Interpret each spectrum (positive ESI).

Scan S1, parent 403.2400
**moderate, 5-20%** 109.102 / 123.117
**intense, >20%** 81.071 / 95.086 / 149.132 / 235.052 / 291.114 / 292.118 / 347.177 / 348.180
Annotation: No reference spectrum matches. No confident formula. Mass differences fit C4H8 to 347.177. Small ions: 149.132 C11H17+, 109.102 C8H13+, 95.086 C7H11+. RT = 367 s

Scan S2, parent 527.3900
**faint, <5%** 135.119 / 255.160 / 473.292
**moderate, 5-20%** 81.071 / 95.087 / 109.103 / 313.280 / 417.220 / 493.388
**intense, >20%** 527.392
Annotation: Tentative composition C28H56NaO7+. This ion alone may not settle the call. RT = 364 s

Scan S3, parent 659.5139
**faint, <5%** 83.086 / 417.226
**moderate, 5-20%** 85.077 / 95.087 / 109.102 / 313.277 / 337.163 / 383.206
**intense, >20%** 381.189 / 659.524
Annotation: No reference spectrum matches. No confident formula. Small ions: 109.102 C8H13+, 95.087 C7H11+, 85.077 C4H9N2+, 83.086 C6H11+. RT = 387 s

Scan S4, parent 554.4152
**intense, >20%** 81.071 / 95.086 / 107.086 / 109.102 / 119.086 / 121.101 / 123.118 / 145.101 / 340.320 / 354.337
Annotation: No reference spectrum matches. No confident formula. Small ions: 145.101 C11H13+, 119.086 C9H11+, 109.102 C8H13+, 107.086 C8H11+, 95.086 C7H11+. RT = 360 s

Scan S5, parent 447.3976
**faint, <5%** 83.087 / 97.103 / 119.087 / 123.118 / 135.082 / 423.876
**moderate, 5-20%** 81.071 [C6H9+] / 95.087 [C7H11+]
**intense, >20%** 82.990 [H4O3P+] / 85.102 [C6H13+]
Annotation: Tentative composition C26H56O3P+. Estimated probability 0.56. RT = 426 s.
Chance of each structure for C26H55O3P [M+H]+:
- ditridecyl hydrogen phosphite, CCCCCCCCCCCCCOP(O)OCCCCCCCCCCCCC (0.21)
- didodecyl ethyl phosphite, CCCCCCCCCCCCOP(OCC)OCCCCCCCCCCCC (0.07)
- something else (0.72)

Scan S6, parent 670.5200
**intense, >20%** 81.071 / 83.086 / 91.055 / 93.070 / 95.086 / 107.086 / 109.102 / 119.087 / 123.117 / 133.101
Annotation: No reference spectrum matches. No confident formula. Small ions: 133.101 C10H13+, 109.102 C8H13+, 107.086 C8H11+, 95.086 C7H11+, 93.070 C7H9+, 91.055 C7H7+, 83.086 C6H11+, 81.071 C6H9+. Often a marker: 91.055 (benzyl or tropylium); isomers are possible. RT = 363 s

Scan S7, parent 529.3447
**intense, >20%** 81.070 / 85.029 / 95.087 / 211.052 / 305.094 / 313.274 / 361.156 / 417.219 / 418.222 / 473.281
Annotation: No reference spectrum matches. No confident formula. Small ions: 85.029 C4H5O2+, 81.070 C6H9+. RT = 361 s

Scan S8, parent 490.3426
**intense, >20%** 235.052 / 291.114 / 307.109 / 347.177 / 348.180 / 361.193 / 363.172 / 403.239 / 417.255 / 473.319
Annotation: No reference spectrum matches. No confident formula. RT = 364 s

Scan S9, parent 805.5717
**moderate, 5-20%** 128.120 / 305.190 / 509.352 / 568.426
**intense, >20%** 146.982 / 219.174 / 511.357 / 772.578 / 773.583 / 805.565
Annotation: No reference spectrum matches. No confident formula. RT = 421 s

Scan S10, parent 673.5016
**intense, >20%** 333.210 / 335.224 [C20H31O4+] / 351.177 / 397.228 / 547.396 [C31H56NaO6+] / 587.442 / 627.460 [C37H64NaO6+] / 628.464 / 629.474 [C37H66NaO6+] / 673.501 [precursor]
Annotation: Tentative composition C39H70NaO7+. This scan alone may not settle the call. Estimated probability 0.71. RT = 408 s

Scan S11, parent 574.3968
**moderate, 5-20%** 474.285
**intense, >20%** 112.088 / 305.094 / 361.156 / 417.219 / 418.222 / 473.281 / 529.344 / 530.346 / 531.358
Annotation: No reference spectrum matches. No confident formula. RT = 362 s

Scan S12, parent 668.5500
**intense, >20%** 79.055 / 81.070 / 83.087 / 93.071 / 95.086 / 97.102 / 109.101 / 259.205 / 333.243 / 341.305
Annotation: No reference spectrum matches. No confident formula. Small ions: 109.101 C8H13+, 97.102 C7H13+, 95.086 C7H11+, 93.071 C7H9+, 81.070 C6H9+. RT = 407 s

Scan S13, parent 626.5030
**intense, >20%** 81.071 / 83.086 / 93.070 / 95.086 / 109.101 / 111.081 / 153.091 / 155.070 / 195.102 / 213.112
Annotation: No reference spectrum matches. No confident formula. Small ions: 111.081 C7H11O+, 109.101 C8H13+, 95.086 C7H11+, 93.070 C7H9+, 83.086 C6H11+, 81.071 C6H9+. RT = 382 s

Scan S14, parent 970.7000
**intense, >20%** 81.070 [C6H9+] / 91.055 [C7H7+] / 93.071 / 95.086 [C7H11+] / 105.070 [C8H9+] / 107.087 / 119.087 / 131.087 / 133.103 / 497.277 [C26H41O9+]
Annotation: Tentative composition C48H101NNaO16+. This ion alone may not settle the call. Estimated probability 0.83. RT = 378 s

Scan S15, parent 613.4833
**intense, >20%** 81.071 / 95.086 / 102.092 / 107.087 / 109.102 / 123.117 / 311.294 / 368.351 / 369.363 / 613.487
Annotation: The ion is C39H65O5+. This scan alone may not settle the call. RT = 406 s

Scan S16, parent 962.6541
**moderate, 5-20%** 235.052 [C12H12O3P+] / 348.181 / 404.243 / 460.306
**intense, >20%** 291.114 / 347.177 / 403.240 / 459.302 / 504.360 / 505.363
Annotation: Likely formula C29H45O3P ([2M+NH4]+, ion C58H94NO6P2+). Class: Benzene and substituted derivatives. This ion alone may not settle the call. Estimated probability 0.86. RT = 365 s

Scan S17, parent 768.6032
**moderate, 5-20%** 82.066 [C5H8N+] / 95.087 / 109.102 [C8H13+] / 328.320 / 570.524 / 588.534
**intense, >20%** 81.070 [C6H9+] / 243.211 [C18H27+] / 260.237 [C18H30N+] / 261.242
Annotation: A weak lead: HexCer 38:3;O3, C44H81NO9, [M+H]+. Estimated probability 0.84. RT = 387 s

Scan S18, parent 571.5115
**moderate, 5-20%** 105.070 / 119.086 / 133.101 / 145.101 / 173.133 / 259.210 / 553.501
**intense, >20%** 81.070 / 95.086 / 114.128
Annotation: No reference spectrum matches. No confident formula. Mass differences fit H2O to 553.501. Small ions: 173.133 C13H17+, 145.101 C11H13+, 133.101 C10H13+, 119.086 C9H11+, 114.128 C7H16N+, 105.070 C8H9+, 95.086 C7H11+, 81.070 C6H9+. RT = 418 s

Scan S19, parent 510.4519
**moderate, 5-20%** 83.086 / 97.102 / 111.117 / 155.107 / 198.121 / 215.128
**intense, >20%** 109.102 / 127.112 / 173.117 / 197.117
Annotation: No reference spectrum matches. Tentative formulas, best first: C31H60NO4+, score 0.77. If C31H60NO4+: fragments: 215.128 C11H19O4+, 197.117 C11H17O3+, 173.117 C9H17O3+, 155.107 C9H15O2+, 127.112 C8H15O+, 111.117 C8H15+, 109.102 C8H13+, 97.102 C7H13+, 83.086 C6H11+. RT = 386 s

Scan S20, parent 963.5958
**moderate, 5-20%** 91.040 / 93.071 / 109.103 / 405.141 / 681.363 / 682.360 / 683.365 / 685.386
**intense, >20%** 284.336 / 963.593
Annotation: Tentative composition C53H88O13P+. RT = 391 s

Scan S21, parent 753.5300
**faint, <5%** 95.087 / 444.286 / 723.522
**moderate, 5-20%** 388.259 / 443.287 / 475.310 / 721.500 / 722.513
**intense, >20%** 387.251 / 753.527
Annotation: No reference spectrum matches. No confident formula. Mass differences fit CH2O to 723.522. Small ions: 95.087 C7H11+. RT = 407 s

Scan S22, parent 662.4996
**intense, >20%** 81.070 [C6H9+] / 91.055 [C7H7+] / 93.070 [C7H9+] / 95.086 [C7H11+] / 107.086 [C8H11+] / 109.102 [C8H13+] / 119.086 [C9H11+] / 121.101 / 133.103 / 335.258 [C21H35O3+]
Annotation: Tentative composition C39H68NO7+. RT = 357 s

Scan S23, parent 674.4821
**intense, >20%** 81.070 [C6H9+] / 83.087 / 95.086 [C7H11+] / 107.086 [C8H11+] / 175.096 [C8H15O4+] / 213.112 [C11H17O4+] / 216.159 [C11H22NO3+] / 227.128 [C12H19O4+] / 383.205 / 397.124
Annotation: Tentative composition C36H68NO10+. This scan alone may not settle the call. Estimated probability 0.87. RT = 356 s

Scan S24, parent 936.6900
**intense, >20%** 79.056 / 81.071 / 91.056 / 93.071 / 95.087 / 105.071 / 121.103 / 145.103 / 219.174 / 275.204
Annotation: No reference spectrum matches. No confident formula. Small ions: 105.071 C8H9+. RT = 428 s

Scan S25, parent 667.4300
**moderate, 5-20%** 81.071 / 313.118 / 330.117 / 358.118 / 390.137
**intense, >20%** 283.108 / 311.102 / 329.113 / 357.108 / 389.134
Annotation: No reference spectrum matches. No confident formula. Small ions: 81.071 C6H9+. RT = 369 s

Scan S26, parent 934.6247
**faint, <5%** 415.175
**moderate, 5-20%** 235.052 [C12H12O3P+] / 292.117 / 404.243 / 460.305
**intense, >20%** 291.114 / 347.177 / 348.180 / 403.239 / 459.302
Annotation: Likely formula C28H43O3P ([2M+NH4]+, ion C56H90NO6P2+). Class: Benzene and substituted derivatives. This ion alone may not settle the call. Estimated probability 0.84. RT = 365 s

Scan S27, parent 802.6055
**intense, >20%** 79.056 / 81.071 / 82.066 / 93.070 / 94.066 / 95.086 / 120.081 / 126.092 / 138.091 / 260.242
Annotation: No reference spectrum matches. No confident formula. Small ions: 120.081 C8H10N+, 95.086 C7H11+, 94.066 C6H8N+, 93.070 C7H9+, 82.066 C5H8N+, 81.071 C6H9+. Often a marker: 120.081 (phenylalanine immonium); isomers are possible. RT = 383 s

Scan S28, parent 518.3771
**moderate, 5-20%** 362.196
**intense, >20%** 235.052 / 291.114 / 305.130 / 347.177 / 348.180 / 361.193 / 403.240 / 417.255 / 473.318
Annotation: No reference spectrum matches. No confident formula. RT = 364 s

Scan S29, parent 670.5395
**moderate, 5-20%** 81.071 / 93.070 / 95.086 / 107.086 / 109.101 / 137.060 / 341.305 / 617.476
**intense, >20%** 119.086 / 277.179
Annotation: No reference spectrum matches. No confident formula. Small ions: 119.086 C9H11+, 109.101 C8H13+, 107.086 C8H11+, 95.086 C7H11+, 93.070 C7H9+, 81.071 C6H9+. RT = 382 s

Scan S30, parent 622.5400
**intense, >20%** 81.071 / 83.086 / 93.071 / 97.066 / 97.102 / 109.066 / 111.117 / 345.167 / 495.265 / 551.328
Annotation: Tentative composition C38H72NO5+. This scan alone may not settle the call. RT = 420 s

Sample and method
Sample origin: Zea mays
MS platform: Q-Exactive
Health: healthy
Method: Q-Exactive LC-MS/MS
Project: 3D-Maize I
Keywords: Maize, Metabolomics, LC-MS/MS
Repository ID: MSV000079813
